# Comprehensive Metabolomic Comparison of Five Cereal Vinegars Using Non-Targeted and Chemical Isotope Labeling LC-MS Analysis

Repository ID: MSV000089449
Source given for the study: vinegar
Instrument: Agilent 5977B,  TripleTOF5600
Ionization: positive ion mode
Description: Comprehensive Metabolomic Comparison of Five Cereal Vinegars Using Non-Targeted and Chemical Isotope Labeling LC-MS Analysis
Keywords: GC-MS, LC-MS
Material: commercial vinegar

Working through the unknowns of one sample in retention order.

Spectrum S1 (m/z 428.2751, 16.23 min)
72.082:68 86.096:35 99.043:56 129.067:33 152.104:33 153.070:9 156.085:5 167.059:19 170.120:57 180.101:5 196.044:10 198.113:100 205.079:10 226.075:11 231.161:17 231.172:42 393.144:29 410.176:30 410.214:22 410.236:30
Best ion formula, uncertain: C21H38N3O6+. (p = 0.55).
Possible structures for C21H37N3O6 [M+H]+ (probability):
  0.30 CCOC(=O)C(C)NC(=O)C(NC(=O)C(NCC(=O)CC(C)=O)C(C)C)C(C)CC
  0.09 CC(C)CC(NC(=O)C(CO)NC(=O)C1CCCCC1)C(=O)NC(C(=O)O)C(C)C
  0.61 none of these
Peak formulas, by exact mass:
  231.172 C11H23N2O3+
  231.161 C12H23O4+
  226.075 C13H10N2O2+•
  198.113 C10H16NO3+
  167.059 C8H9NO3+•
  153.070 C12H9+
  152.104 C4H14N3O3+
  129.067 C5H9N2O2+
  86.096 C5H12N+
  72.082 C4H10N+

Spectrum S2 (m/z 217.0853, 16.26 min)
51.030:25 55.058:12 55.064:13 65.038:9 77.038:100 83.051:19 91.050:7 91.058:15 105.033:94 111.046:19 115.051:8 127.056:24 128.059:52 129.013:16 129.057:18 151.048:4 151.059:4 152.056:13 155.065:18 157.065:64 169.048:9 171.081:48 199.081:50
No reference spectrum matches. Ranked ion formulas (unconfirmed): C13H13O3+ 0.85. Under C13H13O3+: assigned ions: 171.081 C12H11O+, 157.065 C11H9O+, 127.056 C10H7+, 105.033 C7H5O+, 77.038 C6H5+. Precursor loses CH2O2 to 171.081, C2H4O2 to 157.065.

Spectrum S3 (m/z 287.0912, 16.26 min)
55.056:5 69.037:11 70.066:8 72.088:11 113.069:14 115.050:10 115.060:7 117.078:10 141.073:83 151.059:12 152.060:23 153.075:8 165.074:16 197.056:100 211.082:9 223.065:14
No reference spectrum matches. No confident formula. Fragments with one fitting formula: 115.050 C4H7N2O2+, 70.066 C4H8N+.

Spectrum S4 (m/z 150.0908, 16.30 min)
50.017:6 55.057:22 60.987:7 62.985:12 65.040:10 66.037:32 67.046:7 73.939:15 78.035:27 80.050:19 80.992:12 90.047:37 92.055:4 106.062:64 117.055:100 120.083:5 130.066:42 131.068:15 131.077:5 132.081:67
Ion formula C9H12NO+; adduct and structure open. Possibly formed in the source. Some main peaks are unassigned, so the spectrum may be mixed.

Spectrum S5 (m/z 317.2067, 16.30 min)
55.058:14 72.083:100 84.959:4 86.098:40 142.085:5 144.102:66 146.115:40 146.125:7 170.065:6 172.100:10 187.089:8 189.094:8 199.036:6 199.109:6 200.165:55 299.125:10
Likely formula C15H28N2O5 ([M+H]+, ion C15H29N2O5+). Some main peaks are unassigned, so the spectrum may be mixed.

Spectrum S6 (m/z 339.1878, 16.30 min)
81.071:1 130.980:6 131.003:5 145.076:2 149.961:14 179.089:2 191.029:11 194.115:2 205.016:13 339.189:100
Ion formula C15H28N2NaO5+; adduct and structure open. This ion alone may not settle the call.

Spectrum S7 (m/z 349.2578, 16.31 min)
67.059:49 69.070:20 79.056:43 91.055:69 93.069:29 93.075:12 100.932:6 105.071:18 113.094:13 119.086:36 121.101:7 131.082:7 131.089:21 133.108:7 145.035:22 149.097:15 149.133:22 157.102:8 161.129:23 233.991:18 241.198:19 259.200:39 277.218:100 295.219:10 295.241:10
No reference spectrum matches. No confident formula. Fragments with one fitting formula: 149.133 C11H17+, 149.097 C10H13O+, 121.101 C9H13+, 119.086 C9H11+, 105.071 C8H9+, 91.055 C7H7+, 69.070 C5H9+. Often a marker: 91.055 (benzyl or tropylium); isomers are possible.

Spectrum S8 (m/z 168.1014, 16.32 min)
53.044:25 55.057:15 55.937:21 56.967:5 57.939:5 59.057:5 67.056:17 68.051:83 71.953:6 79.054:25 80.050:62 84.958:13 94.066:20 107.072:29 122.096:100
Tentatively 3-methyl-2-pyrrol-1-ylbutanoic acid, CC(C)C(C(=O)O)n1cccc1 (C9H13NO2, [M+H]+). (p = 0.55).
Possible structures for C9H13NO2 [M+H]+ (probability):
  0.55 3-methyl-2-pyrrol-1-ylbutanoic acid, CC(C)C(C(=O)O)n1cccc1
  0.45 none of these
Peak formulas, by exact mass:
  122.096 C8H12N+
  107.072 C7H9N+•
  94.066 C6H8N+
  80.050 C5H6N+
  79.054 C6H7+
  68.051 C4H6N+

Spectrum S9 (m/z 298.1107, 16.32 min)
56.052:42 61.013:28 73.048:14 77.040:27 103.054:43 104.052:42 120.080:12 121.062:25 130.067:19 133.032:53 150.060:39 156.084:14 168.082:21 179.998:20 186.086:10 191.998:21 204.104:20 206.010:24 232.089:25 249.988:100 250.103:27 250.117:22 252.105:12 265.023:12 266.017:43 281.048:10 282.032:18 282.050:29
Likely formula C14H19NO4S ([M+H]+, ion C14H20NO4S+). Some main peaks are unassigned, so the spectrum may be mixed.

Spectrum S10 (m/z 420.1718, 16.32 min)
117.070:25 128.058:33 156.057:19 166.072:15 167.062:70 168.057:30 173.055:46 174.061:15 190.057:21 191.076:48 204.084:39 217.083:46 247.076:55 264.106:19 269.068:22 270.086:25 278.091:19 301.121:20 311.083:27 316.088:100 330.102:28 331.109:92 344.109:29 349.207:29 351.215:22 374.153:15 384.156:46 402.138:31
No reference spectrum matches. Ranked ion formulas (unconfirmed): C21H24F2N3O4+ 0.87. Top candidate: [M+H]+ of C21H23F2N3O4. Under C21H24F2N3O4+: main product ions: 374.153 C19H21FN3O4+, 344.109 C19H16F2NO3+, 331.109 C17H16FN2O4+, 311.083 C14H13F2N2O4+, 301.121 C16H17N2O4+, 217.083 C14H11F2+, 173.055 C6H9N2O4+.

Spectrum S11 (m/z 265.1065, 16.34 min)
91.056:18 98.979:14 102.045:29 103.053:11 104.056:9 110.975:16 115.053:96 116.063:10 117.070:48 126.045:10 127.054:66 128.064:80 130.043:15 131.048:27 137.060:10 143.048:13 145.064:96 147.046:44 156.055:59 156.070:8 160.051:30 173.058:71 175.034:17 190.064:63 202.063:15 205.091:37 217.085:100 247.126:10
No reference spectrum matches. No confident formula. Fragments with one fitting formula: 127.054 C10H7+, 117.070 C9H9+.

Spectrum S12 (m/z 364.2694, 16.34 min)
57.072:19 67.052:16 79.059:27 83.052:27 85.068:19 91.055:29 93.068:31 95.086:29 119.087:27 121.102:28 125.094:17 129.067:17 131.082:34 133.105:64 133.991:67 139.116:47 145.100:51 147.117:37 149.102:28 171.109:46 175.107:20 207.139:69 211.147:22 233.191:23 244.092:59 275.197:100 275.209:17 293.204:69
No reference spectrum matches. No confident formula. Fragments with one fitting formula: 121.102 C9H13+, 95.086 C7H11+, 91.055 C7H7+. Often a marker: 91.055 (benzyl or tropylium); isomers are possible.

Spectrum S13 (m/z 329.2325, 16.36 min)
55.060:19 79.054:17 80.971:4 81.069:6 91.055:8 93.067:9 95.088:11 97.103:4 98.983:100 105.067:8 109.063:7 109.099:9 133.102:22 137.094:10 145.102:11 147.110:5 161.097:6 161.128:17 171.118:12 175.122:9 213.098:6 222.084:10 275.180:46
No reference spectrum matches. No confident formula. Fragments with one fitting formula: 171.118 C13H15+, 145.102 C11H13+, 133.102 C10H13+, 91.055 C7H7+, 79.054 C6H7+.

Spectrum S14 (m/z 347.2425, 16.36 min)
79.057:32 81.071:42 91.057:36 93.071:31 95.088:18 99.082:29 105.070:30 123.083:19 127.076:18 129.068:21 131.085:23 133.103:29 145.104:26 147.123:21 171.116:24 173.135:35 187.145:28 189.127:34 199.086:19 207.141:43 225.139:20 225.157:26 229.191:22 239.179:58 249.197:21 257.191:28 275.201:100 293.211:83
Best ion formula, uncertain: C18H35O6+. Some main peaks are unassigned, so the spectrum may be mixed.

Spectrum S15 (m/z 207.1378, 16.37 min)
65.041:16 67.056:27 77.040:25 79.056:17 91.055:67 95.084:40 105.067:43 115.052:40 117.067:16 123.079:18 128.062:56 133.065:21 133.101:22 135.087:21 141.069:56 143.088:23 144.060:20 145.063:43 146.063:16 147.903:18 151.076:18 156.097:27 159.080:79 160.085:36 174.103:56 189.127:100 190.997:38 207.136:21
Ion formula C13H19O2+; adduct and structure open.
